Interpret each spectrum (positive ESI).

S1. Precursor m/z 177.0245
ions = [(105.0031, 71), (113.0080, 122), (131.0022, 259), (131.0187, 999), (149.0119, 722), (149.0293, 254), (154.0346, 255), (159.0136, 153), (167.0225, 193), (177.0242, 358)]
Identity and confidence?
Losses from the precursor: H2O to 159.0136, CO to 149.0293, CH2O2 to 131.0187, CH2O2 + H2O to 113.0080. No confident formula. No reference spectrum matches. Elutes at 0.4 min.

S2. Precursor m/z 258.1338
ions = [(97.0283, 184, "C5H5O2+"), (104.0703, 149, "C4H10NO2+"), (104.1068, 137, "C5H14NO+"), (114.0549, 92, "C5H8NO2+"), (143.0578, 132), (154.0861, 101, "C8H12NO2+"), (210.1123, 167, "C11H16NO3+"), (212.1263, 212), (240.1215, 215), (258.1342, 999, "C12H20NO5+ (precursor)")]
What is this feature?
Ion formula probably C12H20NO5+. Elutes at 0.5 min.

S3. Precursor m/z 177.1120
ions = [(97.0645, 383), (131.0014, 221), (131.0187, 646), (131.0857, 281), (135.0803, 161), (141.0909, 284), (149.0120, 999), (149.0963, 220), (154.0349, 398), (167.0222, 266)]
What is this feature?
C8H17O4+; most likely C8H16O4 as [M+H]+. No structure assigned. Some main peaks are unassigned, so the spectrum may be mixed. Elutes at 0.7 min.

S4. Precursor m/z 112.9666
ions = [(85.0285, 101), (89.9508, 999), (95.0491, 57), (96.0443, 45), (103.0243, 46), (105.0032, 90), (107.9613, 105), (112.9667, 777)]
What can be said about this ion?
No confident formula. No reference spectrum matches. Elutes at 0.4 min.

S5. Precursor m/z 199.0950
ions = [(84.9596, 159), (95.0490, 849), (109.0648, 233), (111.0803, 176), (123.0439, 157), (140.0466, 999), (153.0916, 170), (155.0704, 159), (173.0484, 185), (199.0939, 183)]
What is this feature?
Low-mass fragments fit 155.0704 C8H11O3+, 123.0439 C7H7O2+, 111.0803 C7H11O+, 109.0648 C7H9O+, 95.0490 C6H7O+. No confident formula. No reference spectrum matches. Elutes at 0.9 min.

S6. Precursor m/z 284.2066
ions = [(89.0597, 999, "C4H9O2+"), (90.0629, 69), (103.0389, 65, "C4H7O3+"), (127.0728, 48), (133.0858, 675, "C6H13O3+"), (139.0725, 56), (151.0962, 65, "C6H15O4+"), (177.1116, 111), (195.1218, 44, "C8H19O5+"), (239.1486, 915, "C10H23O6+")]
Identity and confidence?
Tentatively 3,6,9,12,15-Pentaoxaheptadecan-1-ol, CCOCCOCCOCCOCCOCCO (C12H26O6, [M+NH4]+). Likely class: Organooxygen compounds. Elutes at 0.8 min.
Structure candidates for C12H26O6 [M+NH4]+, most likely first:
  3,6,9,12,15-Pentaoxaheptadecan-1-ol, CCOCCOCCOCCOCCOCCO, p=0.54
  not listed, p=0.46

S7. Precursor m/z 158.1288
ions = [(84.0810, 96, "C5H10N+"), (98.0600, 284, "C5H8NO+"), (100.0756, 133, "C5H10NO+"), (112.0869, 930, "C5H10N3+"), (122.0448, 101), (126.0434, 84), (128.0705, 999), (132.0560, 115), (140.0705, 126), (158.1291, 132, "C7H16N3O+ (precursor)")]
Identity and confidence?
Ion formula probably C7H16N3O+. Elutes at 0.5 min.

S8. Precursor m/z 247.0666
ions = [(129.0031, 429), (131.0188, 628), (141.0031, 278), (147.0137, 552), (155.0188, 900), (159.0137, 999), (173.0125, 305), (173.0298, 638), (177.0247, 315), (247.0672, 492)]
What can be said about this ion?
No confident formula. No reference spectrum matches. Elutes at 0.4 min.

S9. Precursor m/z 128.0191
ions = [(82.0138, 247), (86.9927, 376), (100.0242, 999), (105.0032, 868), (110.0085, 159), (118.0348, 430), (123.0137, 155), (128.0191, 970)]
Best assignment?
Reads as magnesium adduct ion (MgC3H6NO3+). Elutes at 0.5 min.

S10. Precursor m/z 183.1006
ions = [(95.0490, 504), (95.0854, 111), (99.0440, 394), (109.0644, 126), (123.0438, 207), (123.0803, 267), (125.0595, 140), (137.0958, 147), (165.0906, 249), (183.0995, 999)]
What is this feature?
Losses from the precursor: H2O to 165.0906, CH2O2 to 137.0958, C2H4O2 to 123.0803. Low-mass fragments fit 137.0958 C9H13O+, 125.0595 C7H9O2+, 123.0803 C8H11O+, 123.0438 C7H7O2+, 109.0644 C7H9O+, 99.0440 C5H7O2+, 95.0854 C7H11+, 95.0490 C6H7O+. No confident formula. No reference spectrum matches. Elutes at 0.8 min.

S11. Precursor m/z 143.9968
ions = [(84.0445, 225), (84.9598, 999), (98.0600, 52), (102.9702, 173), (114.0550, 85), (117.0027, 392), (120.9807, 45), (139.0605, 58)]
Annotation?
Reads as calcium adduct ion (CaC4H5N2Na+). A better scan would help confirm this. Elutes at 0.6 min.

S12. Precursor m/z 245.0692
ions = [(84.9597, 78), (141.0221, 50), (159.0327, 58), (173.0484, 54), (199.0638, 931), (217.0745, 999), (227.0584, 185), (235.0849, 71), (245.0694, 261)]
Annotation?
Likely metal adduct ion. Elutes at 0.8 min.

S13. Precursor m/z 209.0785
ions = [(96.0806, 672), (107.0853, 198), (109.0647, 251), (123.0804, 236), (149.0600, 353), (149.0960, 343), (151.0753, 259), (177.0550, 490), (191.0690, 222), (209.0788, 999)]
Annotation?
The ion is C9H14NaO4+. This ion alone may not settle the call. Elutes at 0.9 min.

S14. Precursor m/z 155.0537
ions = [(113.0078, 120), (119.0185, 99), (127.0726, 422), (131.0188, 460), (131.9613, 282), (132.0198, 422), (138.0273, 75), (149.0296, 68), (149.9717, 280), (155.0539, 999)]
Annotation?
Ion formula probably C3H8N4NaO2+. A better scan would help confirm this. Elutes at 0.3 min.

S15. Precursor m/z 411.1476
ions = [(135.0027, 205, "C2H3N2O5+"), (143.0186, 121, "C2H7O7+"), (185.0284, 156), (203.0523, 923, "C6H12NaO6+"), (227.0402, 116, "C7H7N4O5+"), (231.0839, 999, "C8H16NaO6+"), (245.0504, 759), (248.9926, 103), (263.0607, 144), (305.0697, 104, "C7H14N4NaO8+")]
Identity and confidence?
C15H24N4NaO8+; most likely C15H24N4O8 as [M+Na]+. No structure assigned. This ion alone may not settle the call. Elutes at 0.4 min.

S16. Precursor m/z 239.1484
ions = [(89.0597, 999, "C4H9O2+"), (99.0440, 44, "C5H7O2+"), (111.0801, 55, "C7H11O+"), (133.0858, 281, "C6H13O3+"), (221.0788, 42), (239.1474, 46, "C10H23O6+ (precursor)")]
Identity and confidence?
Tentatively pentaethylene glycol, OCCOCCOCCOCCOCCO (C10H22O6, [M+H]+). Elutes at 1.1 min.
Structure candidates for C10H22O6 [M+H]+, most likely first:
  pentaethylene glycol, OCCOCCOCCOCCOCCO, p=0.52
  not listed, p=0.48

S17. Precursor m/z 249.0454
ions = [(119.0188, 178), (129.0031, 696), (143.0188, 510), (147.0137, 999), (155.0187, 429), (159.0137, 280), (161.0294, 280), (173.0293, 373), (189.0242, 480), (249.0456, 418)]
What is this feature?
Losses from the precursor: C2H4O2 to 189.0242. No confident formula. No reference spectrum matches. Elutes at 0.4 min.

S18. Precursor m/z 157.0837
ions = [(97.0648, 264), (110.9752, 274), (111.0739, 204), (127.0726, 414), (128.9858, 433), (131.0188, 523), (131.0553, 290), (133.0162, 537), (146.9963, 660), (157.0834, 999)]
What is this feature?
Losses from the precursor: CH2O to 127.0726. No confident formula. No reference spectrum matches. Elutes at 0.4 min.

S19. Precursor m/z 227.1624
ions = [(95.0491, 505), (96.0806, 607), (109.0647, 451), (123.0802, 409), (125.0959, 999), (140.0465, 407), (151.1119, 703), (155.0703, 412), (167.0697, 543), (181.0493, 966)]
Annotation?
Low-mass fragments fit 155.0703 C8H11O3+, 151.1119 C10H15O+, 125.0959 C8H13O+, 123.0802 C8H11O+, 109.0647 C7H9O+, 95.0491 C6H7O+. No confident formula. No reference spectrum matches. Elutes at 1.1 min.

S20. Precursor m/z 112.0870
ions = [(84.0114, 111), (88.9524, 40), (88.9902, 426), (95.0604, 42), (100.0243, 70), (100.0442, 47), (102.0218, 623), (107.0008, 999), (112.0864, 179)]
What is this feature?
The ion is C5H10N3+. Some main peaks are unassigned, so the spectrum may be mixed. Elutes at 0.6 min.

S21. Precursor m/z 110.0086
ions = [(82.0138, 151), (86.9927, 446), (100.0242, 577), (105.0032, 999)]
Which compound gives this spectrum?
Reads as magnesium adduct ion (MgC3H4NO2+). Elutes at 0.4 min.

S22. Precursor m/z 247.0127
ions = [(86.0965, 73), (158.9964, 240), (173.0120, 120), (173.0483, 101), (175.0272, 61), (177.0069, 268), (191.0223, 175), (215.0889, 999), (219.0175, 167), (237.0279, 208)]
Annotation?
Likely metal adduct ion. Elutes at 0.6 min.

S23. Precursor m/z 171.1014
ions = [(89.0710, 160), (97.0647, 139, "C6H9O+"), (97.1012, 258, "C7H13+"), (101.0345, 999), (111.0441, 306, "C6H7O2+"), (111.0804, 470, "C7H11O+"), (125.0961, 215, "C8H13O+"), (139.0389, 190), (153.0662, 150), (153.0910, 129, "C9H13O2+")]
Identity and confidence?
C9H15O3+; most likely C9H14O3 as [M+H]+. No structure assigned. Elutes at 0.7 min.
Structure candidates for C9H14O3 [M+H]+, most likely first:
  4-hydroxybut-2-enyl 2-methylbut-2-enoate, CC=C(C)C(=O)OCC=CCO, p=0.15
  4-hydroxybut-2-enyl 3-methylbut-2-enoate, CC(C)=CC(=O)OCC=CCO, p=0.06
  not listed, p=0.79

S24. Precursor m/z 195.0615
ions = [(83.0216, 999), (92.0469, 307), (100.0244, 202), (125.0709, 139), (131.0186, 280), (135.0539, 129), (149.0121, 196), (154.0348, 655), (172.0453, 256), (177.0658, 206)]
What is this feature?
Ion formula probably C6H15N2OS2+. This spectrum alone may not be enough to confirm it. Elutes at 0.4 min.

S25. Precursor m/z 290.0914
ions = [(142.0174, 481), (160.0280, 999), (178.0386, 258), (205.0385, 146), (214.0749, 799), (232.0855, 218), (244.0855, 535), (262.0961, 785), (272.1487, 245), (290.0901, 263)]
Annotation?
Likely metal adduct ion. Elutes at 0.5 min.

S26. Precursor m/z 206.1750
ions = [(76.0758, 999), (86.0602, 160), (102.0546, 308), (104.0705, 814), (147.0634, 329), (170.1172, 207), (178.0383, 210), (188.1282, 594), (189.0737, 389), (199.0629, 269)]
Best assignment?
C10H24NO3+; most likely C10H23NO3 as [M+H]+. No structure assigned. Elutes at 0.9 min.

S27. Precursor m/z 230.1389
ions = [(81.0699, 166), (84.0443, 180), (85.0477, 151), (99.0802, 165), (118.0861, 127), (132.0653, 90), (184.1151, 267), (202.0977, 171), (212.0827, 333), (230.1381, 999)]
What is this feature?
Ion formula probably C11H20NO4+. A better scan would help confirm this. Elutes at 0.9 min.

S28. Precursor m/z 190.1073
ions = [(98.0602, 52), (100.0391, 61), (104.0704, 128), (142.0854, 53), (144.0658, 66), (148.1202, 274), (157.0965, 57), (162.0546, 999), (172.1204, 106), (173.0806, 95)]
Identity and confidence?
Ion formula probably C8H16NO4+. A better scan would help confirm this. Elutes at 1.1 min.

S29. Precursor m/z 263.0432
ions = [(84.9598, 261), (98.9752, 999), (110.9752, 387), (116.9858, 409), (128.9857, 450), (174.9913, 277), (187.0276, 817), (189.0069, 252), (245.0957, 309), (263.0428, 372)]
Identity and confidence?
Reads as calcium adduct ion (CaC8H15O7+). Elutes at 0.4 min.

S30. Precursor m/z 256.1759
ions = [(84.9596, 86), (89.0597, 999, "C4H9O2+ (*CCOCCO)"), (104.0704, 167), (127.0729, 85), (133.0858, 588, "C6H13O3+ (*CCOCCOCCO)"), (177.1120, 79, "C8H17O4+ (*CCOCCOCCOCCO)"), (215.0588, 156), (232.9277, 92), (238.1082, 113), (239.1481, 412, "C10H23O6+")]
Annotation?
Likely pentaethylene glycol, OCCOCCOCCOCCOCCO (C10H22O6, [M+NH4]+). Likely class: Organooxygen compounds. Elutes at 0.6 min.
Structure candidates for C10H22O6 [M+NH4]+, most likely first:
  pentaethylene glycol, OCCOCCOCCOCCOCCO, p=0.86
  not listed, p=0.14

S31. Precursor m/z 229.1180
ions = [(84.0444, 827, "C4H6NO+"), (86.0965, 128, "C5H12N+"), (116.0705, 203, "C5H10NO2+"), (118.0861, 611, "C5H12NO2+"), (138.0912, 119, "C8H12NO+"), (155.1177, 106, "C8H15N2O+"), (183.1126, 999, "C9H15N2O2+"), (201.0969, 126), (211.0812, 327), (229.1190, 122, "C10H17N2O4+ (precursor)")]
What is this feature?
[M+H]+ of C10H16N2O4; a weak lead is Pyroglutamylvaline, CC(C)C(NC(=O)C1CCC(=O)N1)C(=O)O or something close to it. Likely class: Carboxylic acids and derivatives. Elutes at 0.9 min.
Structure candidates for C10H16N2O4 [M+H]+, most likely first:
  Pyroglutamylvaline, CC(C)C(NC(=O)C1CCC(=O)N1)C(=O)O, p=0.59
  3-(3,6-dioxo-5-propan-2-ylpiperazin-2-yl)propanoic acid, CC(C)C1NC(=O)C(CCC(=O)O)NC1=O, p=0.04
  not listed, p=0.37

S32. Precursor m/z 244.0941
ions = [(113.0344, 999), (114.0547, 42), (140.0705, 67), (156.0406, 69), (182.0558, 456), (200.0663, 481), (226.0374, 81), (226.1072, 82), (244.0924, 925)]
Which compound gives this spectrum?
Low-mass fragments fit 140.0705 C7H10NO2+, 113.0344 C4H5N2O2+. No confident formula. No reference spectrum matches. Elutes at 0.5 min.

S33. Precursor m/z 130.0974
ions = [(84.0444, 411, "C4H6NO+"), (84.0808, 339), (88.0756, 80, "C4H10NO+"), (88.9902, 51), (102.0218, 148), (107.0007, 106), (112.0868, 999, "C5H10N3+"), (120.0318, 72), (130.0973, 936, "C5H12N3O+ (precursor)")]
What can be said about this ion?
C5H12N3O+; most likely C5H11N3O as [M+H]+. No structure assigned. Elutes at 0.3 min.

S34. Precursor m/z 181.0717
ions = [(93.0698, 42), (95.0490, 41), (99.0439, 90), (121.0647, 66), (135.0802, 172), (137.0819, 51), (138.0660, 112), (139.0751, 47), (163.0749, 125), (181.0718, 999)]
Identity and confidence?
C7H9N4O2+; most likely C7H8N4O2 as [M+H]+. No structure assigned. Elutes at 0.6 min.

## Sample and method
Organism listed for the study: Homo sapiens
MS platform: Q Exactive
Preparation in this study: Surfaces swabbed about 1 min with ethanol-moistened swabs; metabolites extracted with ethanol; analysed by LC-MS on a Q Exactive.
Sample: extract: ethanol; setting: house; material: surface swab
Title: Homechem LCMS data
